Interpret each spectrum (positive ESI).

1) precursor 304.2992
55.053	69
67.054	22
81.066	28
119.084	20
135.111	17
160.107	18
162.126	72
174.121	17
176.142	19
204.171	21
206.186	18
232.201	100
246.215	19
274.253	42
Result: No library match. Formula: undetermined. Low-mass fragments fit 67.054 C5H7+, 55.053 C4H7+. It comes off at 184 s.

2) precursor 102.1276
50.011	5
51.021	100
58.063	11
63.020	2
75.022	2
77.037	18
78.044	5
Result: Ion formula C6H16N+; adduct and structure open. A better scan would help confirm this. Some main peaks are unassigned, so the spectrum may be mixed. It comes off at 183 s.

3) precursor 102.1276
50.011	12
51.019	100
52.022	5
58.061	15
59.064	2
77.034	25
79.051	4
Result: Best ion formula, uncertain: C6H16N+. Some main peaks are unassigned, so the spectrum may be mixed. It comes off at 183 s.

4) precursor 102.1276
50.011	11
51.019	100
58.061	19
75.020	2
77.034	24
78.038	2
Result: Ion formula C6H16N+; adduct and structure open. A better scan would help confirm this. Some main peaks are unassigned, so the spectrum may be mixed. It comes off at 181 s.

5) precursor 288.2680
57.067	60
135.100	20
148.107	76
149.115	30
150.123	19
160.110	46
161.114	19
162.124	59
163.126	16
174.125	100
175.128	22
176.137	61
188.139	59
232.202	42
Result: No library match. Formula: undetermined. It comes off at 178 s.

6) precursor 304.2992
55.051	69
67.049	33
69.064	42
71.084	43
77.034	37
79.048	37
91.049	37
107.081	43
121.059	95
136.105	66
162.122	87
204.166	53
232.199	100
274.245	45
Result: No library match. Formula: undetermined. It comes off at 181 s.

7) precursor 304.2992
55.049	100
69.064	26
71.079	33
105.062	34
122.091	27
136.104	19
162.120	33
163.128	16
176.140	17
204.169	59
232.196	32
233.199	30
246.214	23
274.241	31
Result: Best ion formula, uncertain: C21H38N+. This spectrum alone may not be enough to confirm it. Some main peaks are unassigned, so the spectrum may be mixed. It comes off at 179 s.

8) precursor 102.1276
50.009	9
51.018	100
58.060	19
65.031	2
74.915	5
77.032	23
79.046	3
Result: Best ion formula, uncertain: C6H16N+. Some main peaks are unassigned, so the spectrum may be mixed. It comes off at 184 s.

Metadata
Organism listed for the study: Marine sponges, algae and tunicates
Study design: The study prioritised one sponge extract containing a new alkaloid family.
Preparation in this study: Ethanol extracts partitioned with n-BuOH, analysed by UPLC-QTOF-MS/MS (Agilent 6545); pure compounds run as authentic standards.
Extract: n-BuOH partition of EtOH extract
Method: UPLC-QTOF MS/MS, Agilent 6545
Material: marine sponge n-BuOH extract
Project: Marine Specimens Lab
